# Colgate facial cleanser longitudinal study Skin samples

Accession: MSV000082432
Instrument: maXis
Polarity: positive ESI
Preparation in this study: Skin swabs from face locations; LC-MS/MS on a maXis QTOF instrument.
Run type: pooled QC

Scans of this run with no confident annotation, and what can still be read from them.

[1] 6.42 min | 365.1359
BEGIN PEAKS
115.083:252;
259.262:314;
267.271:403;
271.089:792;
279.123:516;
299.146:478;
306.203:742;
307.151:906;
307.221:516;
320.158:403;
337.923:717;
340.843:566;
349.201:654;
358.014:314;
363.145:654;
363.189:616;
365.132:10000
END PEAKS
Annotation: Best ion formula, uncertain: C20H22NaO5+. Another ion of the same compound would help confirm this.

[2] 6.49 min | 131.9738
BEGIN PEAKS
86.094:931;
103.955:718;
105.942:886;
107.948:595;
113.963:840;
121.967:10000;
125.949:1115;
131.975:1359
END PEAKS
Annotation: Likely inorganic or metal-containing ion.

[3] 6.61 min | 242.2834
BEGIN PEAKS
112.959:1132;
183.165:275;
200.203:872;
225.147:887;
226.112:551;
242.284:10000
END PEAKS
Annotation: Composition C16H36N+; not identified further.

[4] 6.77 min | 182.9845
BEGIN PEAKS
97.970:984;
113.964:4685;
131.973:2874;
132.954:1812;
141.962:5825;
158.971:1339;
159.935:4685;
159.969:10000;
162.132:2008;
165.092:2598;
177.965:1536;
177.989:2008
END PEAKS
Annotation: Likely inorganic or metal-containing ion.

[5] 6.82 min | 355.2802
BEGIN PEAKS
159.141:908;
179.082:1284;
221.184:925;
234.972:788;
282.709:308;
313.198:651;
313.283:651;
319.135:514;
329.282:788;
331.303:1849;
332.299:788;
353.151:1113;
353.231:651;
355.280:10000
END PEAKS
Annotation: Best ion formula, uncertain: C19H40NaO4+. Another ion of the same compound would help confirm this.

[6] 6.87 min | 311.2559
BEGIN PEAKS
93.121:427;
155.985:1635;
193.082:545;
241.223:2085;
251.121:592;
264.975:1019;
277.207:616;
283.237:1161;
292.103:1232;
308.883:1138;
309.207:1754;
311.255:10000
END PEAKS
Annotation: Best ion formula, uncertain: C19H35O3+. This scan alone may not settle the call.

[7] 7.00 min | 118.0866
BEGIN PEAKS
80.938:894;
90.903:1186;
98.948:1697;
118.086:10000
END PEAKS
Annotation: Best ion formula, uncertain: C5H12NO2+.

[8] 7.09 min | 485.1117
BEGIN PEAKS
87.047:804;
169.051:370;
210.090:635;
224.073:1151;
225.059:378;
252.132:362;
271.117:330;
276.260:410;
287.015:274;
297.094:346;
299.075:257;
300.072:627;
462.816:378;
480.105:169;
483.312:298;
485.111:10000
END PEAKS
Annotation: Best ion formula, uncertain: C23H21F3N2NaO3S+. Another ion of the same compound would help confirm this.

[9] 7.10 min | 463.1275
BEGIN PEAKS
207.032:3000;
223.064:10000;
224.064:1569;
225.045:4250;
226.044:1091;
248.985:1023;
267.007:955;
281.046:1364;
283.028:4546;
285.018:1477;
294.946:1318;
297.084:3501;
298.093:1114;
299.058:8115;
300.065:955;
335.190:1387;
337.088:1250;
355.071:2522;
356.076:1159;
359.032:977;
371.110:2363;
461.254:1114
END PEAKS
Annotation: Best ion formula, uncertain: C23H22F3N2O3S+.

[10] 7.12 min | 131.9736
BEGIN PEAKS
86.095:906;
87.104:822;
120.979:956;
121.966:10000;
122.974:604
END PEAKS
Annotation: Likely iron adduct ion: FeC2H6NO2+. This scan alone may not settle the call.

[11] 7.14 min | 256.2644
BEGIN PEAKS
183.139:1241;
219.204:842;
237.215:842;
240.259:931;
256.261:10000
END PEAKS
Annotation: Best ion formula, uncertain: C16H34NO+.

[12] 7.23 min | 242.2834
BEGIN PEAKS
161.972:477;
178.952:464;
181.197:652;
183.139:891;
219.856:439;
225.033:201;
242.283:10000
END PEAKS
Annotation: Best ion formula, uncertain: C16H36N+.

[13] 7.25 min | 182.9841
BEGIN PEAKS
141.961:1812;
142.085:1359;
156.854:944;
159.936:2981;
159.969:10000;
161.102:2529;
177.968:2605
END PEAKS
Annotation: Likely inorganic or metal-containing ion.

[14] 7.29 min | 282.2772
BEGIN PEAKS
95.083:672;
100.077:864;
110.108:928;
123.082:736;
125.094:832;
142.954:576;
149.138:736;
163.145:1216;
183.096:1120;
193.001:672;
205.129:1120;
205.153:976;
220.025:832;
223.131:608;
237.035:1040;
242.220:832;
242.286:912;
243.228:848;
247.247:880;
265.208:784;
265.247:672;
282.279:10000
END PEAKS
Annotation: Composition C18H36NO+; not identified further. This scan alone may not settle the call.

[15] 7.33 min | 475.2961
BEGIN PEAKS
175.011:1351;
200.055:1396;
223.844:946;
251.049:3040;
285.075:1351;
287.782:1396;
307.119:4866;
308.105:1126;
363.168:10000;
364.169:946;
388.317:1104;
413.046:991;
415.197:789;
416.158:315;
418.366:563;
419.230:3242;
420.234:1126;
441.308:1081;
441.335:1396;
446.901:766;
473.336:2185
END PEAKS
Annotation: C28H44O4P+; most likely C28H43O4P as [M+H]+. No structure assigned. Much of the strong signal is not assigned to this ion.

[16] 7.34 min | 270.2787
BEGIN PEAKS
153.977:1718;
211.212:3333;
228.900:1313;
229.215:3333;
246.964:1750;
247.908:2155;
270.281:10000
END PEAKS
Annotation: Best ion formula, uncertain: C17H36NO+. This scan alone may not settle the call.

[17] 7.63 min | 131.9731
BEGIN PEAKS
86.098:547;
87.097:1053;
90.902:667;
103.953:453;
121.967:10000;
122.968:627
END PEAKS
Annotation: Likely inorganic or metal-containing ion.

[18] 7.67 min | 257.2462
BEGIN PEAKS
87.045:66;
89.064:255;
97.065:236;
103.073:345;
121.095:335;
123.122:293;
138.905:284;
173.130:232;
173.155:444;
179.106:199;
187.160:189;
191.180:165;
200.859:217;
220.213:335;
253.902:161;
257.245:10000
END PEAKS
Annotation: Composition C16H33O2+; not identified further. This scan alone may not settle the call.

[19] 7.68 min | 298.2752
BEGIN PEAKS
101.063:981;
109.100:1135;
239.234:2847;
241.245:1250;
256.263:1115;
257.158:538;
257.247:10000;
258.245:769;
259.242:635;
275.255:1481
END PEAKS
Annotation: Composition C18H36NO2+; not identified further. This scan alone may not settle the call.

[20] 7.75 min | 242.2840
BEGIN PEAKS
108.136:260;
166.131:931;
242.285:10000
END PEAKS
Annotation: Composition C16H36N+; not identified further. This scan alone may not settle the call.

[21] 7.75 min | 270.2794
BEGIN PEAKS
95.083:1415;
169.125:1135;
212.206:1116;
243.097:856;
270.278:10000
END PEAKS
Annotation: Best ion formula, uncertain: C17H36NO+.

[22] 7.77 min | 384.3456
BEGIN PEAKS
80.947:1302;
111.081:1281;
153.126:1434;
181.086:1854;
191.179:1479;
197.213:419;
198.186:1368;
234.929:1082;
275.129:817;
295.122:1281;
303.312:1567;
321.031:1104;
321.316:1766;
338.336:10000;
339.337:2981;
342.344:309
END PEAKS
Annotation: Best ion formula, uncertain: C23H46NO3+.
